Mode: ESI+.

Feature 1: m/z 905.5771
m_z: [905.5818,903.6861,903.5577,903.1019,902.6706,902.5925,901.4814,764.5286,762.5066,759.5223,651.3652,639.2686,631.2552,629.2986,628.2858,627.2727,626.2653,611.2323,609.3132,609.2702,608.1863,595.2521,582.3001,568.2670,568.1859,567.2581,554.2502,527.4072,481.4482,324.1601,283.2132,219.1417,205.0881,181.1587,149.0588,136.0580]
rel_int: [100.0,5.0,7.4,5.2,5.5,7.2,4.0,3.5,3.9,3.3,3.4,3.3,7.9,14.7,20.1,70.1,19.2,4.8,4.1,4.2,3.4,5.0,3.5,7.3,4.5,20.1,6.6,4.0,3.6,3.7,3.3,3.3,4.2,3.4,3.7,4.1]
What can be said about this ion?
Tentative composition C55H77N4O7+. Observed at 584 s.

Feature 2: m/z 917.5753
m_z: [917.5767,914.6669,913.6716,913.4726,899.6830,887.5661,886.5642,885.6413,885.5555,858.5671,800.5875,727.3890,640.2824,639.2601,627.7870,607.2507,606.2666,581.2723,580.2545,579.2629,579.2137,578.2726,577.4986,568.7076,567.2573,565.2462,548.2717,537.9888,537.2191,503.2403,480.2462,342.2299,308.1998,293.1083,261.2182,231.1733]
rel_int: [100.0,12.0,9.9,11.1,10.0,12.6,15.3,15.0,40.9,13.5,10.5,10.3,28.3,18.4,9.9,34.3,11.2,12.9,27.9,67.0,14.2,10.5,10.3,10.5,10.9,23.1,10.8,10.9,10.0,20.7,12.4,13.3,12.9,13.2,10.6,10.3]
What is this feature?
Precursor loses CH2O to 887.5661, CH4O to 885.5555. Observed at 652 s.

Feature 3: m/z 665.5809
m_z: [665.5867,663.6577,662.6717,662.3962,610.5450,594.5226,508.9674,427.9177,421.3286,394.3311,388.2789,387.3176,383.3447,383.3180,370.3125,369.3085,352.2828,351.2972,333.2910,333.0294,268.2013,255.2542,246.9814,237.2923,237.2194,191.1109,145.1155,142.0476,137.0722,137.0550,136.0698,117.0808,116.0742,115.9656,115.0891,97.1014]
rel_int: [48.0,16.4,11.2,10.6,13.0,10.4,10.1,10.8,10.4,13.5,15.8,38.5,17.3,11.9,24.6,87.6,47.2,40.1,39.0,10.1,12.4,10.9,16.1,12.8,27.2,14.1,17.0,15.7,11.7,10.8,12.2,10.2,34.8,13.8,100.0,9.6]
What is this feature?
C40H77N2O5+; most likely C40H76N2O5 as [M+H]+. No structure assigned. Observed at 696 s.

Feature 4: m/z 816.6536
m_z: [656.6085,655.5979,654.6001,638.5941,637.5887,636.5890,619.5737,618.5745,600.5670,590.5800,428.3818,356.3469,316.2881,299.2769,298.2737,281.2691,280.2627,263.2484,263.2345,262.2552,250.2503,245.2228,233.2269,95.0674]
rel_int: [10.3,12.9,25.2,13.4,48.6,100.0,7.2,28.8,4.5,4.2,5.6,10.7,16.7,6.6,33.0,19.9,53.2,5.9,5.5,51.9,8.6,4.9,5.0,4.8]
ion: ["C44H80O3+•","C44H79O3+","C40H80NO5+",null,"C44H77O2+","C40H78NO4+",null,"C44H74O+•",null,null,null,"C26H44+•",null,null,"C18H36NO2+",null,"C18H34NO+",null,null,"C18H32N+",null,null,"C17H29+",null]
Which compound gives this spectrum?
Tentatively the lipid HexCer 40:1;O4 (C46H89NO10, [M+H]+). Observed at 594 s.

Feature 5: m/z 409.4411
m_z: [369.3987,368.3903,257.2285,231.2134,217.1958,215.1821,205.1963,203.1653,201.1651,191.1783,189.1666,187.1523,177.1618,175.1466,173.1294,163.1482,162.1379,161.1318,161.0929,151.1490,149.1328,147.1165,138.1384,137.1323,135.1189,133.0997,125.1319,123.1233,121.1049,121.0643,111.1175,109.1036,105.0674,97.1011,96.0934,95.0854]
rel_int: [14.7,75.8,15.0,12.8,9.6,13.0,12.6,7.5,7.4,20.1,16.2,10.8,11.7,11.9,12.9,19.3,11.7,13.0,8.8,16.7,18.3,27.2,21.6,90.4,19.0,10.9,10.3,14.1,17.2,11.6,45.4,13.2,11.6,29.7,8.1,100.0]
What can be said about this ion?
Low-mass fragments fit 163.1482 C12H19+, 151.1490 C11H19+, 149.1328 C11H17+, 137.1323 C10H17+, 125.1319 C9H17+, 111.1175 C8H15+, 97.1011 C7H13+, 95.0854 C7H11+. Observed at 570 s.

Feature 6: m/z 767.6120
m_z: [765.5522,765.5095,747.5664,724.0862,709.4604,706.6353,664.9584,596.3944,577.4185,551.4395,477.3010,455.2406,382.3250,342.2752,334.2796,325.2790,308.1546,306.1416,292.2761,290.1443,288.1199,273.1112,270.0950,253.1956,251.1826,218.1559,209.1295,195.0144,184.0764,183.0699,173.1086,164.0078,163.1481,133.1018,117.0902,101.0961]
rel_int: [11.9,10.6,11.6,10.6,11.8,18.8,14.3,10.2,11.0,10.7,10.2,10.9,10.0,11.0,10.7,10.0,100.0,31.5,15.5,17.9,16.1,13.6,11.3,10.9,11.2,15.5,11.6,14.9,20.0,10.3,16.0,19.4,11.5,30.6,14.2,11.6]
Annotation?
Low-mass fragments fit 163.1481 C12H19+, 133.1018 C10H13+. Observed at 567 s.

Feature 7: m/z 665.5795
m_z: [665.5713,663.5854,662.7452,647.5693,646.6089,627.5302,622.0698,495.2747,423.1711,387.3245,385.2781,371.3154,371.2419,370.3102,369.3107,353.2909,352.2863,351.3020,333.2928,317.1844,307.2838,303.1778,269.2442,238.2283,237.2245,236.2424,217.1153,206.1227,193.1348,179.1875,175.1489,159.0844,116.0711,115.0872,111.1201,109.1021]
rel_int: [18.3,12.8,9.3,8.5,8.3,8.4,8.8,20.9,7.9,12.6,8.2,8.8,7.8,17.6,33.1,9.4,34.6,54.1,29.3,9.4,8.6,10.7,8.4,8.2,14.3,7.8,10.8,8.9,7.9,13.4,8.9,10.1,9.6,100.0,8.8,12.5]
ion: [null,null,null,"C40H75N2O4+",null,null,null,null,null,"C21H43N2O4+",null,null,null,null,"C21H41N2O3+",null,"C21H38NO3+","C21H39N2O2+","C21H37N2O+",null,null,null,null,null,null,null,null,null,"C11H17N2O+",null,"C13H19+",null,"C5H10NO2+","C5H11N2O+",null,"C8H13+"]
Annotation?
Tentative composition C40H77N2O5+. Observed at 633 s.
Candidates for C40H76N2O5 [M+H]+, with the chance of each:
CCCCCCCCCCCCCC(CC(=O)NC(CCCN)C(=O)O)OC(=O)CCCCCCCCCC1CC1CCCCCC (19%)
CCCCCCCCCC=CCCCCCCCC(=O)OC(CCCCCCCC)CCCCCCC(=O)NC(CCCN)C(=O)O (7%)
other (74%)

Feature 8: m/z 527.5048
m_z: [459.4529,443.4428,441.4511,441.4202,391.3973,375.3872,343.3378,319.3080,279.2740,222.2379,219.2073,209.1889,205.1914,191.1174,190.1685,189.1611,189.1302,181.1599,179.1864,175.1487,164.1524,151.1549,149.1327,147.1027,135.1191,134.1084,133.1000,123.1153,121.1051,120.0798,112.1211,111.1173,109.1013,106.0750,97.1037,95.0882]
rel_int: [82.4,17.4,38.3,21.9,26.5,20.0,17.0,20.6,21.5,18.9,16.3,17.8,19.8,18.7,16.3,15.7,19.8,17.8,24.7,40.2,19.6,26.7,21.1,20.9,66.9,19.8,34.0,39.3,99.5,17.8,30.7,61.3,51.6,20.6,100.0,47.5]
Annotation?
Low-mass fragments fit 149.1327 C11H17+, 111.1173 C8H15+, 109.1013 C8H13+. Observed at 572 s.

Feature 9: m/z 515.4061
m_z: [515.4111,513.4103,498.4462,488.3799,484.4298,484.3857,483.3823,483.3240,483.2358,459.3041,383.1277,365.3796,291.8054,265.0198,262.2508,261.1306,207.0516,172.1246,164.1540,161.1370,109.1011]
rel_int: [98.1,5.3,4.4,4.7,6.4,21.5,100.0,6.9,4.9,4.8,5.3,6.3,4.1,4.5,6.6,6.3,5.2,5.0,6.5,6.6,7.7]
ion: ["C31H56NaO4+ (precursor)",null,null,null,null,null,"C30H52NaO3+",null,null,null,null,"C25H49O+",null,null,null,null,null,null,null,null,"C8H13+"]
What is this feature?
[M+Na]+ of C31H56O4; best candidate, uncertain: COC(C)(C)CCCC(C)(O)C1CCC2(C)C1C(O)CC1C3(C)CCC(O)C(C)(C)C3CCC12C. This scan alone may not settle the call. Observed at 577 s.
Candidates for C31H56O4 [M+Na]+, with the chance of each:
COC(C)(C)CCCC(C)(O)C1CCC2(C)C1C(O)CC1C3(C)CCC(O)C(C)(C)C3CCC12C (64%)
other (36%)

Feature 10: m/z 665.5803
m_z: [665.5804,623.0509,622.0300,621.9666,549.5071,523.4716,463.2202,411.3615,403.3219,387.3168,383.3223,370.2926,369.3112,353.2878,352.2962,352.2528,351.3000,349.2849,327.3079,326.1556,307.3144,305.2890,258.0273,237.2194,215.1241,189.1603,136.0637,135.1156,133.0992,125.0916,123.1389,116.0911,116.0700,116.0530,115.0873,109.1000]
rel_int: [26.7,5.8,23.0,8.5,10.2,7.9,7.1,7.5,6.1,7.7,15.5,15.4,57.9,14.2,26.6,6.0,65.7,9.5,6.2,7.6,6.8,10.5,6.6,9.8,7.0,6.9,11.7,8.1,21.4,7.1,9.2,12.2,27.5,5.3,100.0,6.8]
ion: ["C40H77N2O5+ (precursor)",null,null,null,"C39H65O+","C33H63O4+",null,"C24H47N2O3+",null,null,null,"C21H40NO4+","C21H41N2O3+",null,null,null,"C21H39N2O2+","C21H37N2O2+",null,null,null,null,null,null,null,"C9H21N2O2+","C7H8N2O+•",null,null,null,null,null,"C5H10NO2+",null,"C5H11N2O+",null]
Best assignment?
Tentative composition C40H77N2O5+. Observed at 729 s.
Candidates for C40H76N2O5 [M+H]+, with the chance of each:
CCCCCCCCCCCCCC(CC(=O)NC(CCCN)C(=O)O)OC(=O)CCCCCCCCCC1CC1CCCCCC (14%)
CCCCCCCCCC=CCCCCCCCC(=O)OC(CCCCCCCC)CCCCCCC(=O)NC(CCCN)C(=O)O (9%)
CCCCCCCCC=CCCCC(CCCCCCCC(=O)NC(CCCN)C(=O)O)OC(=O)CCCCCCCCCCCC (3%)
other (74%)

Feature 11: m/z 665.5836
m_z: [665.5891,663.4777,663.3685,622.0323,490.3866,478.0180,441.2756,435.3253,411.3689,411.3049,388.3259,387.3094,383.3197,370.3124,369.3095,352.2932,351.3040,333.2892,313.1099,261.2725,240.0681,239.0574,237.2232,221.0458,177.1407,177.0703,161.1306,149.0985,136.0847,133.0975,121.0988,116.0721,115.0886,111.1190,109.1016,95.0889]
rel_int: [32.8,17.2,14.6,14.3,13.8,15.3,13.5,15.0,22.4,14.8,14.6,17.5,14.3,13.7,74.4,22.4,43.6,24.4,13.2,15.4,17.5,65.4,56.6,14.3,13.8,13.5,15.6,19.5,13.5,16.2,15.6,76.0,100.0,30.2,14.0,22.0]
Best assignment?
Tentative composition C40H77N2O5+. The call may need more than this one scan. Some main peaks are unassigned, so the spectrum may be mixed. Observed at 598 s.

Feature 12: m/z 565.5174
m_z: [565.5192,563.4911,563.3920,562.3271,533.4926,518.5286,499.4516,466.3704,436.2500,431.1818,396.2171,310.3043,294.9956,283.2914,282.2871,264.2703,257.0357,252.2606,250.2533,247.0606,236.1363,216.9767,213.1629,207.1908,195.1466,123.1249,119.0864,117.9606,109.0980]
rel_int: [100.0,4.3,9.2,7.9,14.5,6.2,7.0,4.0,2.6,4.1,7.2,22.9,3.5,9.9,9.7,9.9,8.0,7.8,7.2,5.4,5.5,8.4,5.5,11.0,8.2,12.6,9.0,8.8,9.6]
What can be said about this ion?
Precursor loses CH4O to 533.4926. Low-mass fragments fit 119.0864 C9H11+. Observed at 592 s.

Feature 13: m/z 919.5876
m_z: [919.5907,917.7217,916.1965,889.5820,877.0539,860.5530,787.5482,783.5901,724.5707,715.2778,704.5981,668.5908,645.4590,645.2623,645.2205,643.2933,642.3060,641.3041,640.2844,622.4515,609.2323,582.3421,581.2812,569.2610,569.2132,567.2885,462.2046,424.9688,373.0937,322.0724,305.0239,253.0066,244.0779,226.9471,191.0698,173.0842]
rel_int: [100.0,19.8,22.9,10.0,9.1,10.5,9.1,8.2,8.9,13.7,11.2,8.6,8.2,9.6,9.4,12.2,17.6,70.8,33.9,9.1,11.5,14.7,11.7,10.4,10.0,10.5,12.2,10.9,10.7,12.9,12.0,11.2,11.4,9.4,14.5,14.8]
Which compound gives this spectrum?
Precursor loses CH2O to 889.5820, C5H8O4 to 787.5482. Observed at 705 s.

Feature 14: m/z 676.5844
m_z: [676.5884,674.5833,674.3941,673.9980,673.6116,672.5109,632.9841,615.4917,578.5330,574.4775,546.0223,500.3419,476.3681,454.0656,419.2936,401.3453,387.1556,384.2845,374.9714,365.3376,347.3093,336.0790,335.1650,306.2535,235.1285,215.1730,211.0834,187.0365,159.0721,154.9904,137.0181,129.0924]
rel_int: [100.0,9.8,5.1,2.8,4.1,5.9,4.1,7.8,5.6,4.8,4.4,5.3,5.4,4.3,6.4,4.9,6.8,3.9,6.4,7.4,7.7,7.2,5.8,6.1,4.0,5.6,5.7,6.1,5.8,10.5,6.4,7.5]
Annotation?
Tentative composition C40H79NNaO5+. This ion alone may not settle the call. Observed at 651 s.

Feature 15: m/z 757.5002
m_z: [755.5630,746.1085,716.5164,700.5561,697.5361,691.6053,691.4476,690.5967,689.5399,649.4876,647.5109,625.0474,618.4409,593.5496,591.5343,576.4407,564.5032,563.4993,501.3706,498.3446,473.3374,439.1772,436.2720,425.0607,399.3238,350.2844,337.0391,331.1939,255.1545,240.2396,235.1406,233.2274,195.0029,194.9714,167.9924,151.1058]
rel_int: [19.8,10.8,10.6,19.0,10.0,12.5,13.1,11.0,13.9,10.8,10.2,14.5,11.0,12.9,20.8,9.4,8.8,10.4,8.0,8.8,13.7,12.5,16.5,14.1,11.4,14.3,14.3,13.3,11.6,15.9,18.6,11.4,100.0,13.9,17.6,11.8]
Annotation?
Tentative composition C39H75NaO10P+. Observed at 675 s.

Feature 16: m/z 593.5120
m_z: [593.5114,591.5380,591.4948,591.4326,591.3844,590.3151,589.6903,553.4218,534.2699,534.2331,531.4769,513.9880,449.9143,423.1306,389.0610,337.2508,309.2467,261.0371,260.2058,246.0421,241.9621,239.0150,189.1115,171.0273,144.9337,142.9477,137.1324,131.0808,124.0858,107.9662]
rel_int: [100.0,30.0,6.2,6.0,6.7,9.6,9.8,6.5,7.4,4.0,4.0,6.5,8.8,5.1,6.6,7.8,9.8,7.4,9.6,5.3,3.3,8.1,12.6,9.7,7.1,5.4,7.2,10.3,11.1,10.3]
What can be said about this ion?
Low-mass fragments fit 137.1324 C10H17+, 131.0808 C5H11N2O2+. Observed at 617 s.

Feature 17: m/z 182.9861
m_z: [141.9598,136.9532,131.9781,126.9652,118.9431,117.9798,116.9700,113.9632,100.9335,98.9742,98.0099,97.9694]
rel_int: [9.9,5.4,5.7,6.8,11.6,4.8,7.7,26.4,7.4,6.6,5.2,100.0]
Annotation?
Reads as inorganic or metal-containing ion. Observed at 753 s.

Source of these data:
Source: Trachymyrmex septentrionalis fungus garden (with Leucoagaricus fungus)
Instrument: maXis
Method: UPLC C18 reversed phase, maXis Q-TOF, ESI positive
Material: fungus garden
Health: healthy
Latitude and longitude as deposited: 35.86 N, 78.76 W
Setting: North Carolina (colony collection site)
Extract: dichloromethane-methanol 2:1
Title: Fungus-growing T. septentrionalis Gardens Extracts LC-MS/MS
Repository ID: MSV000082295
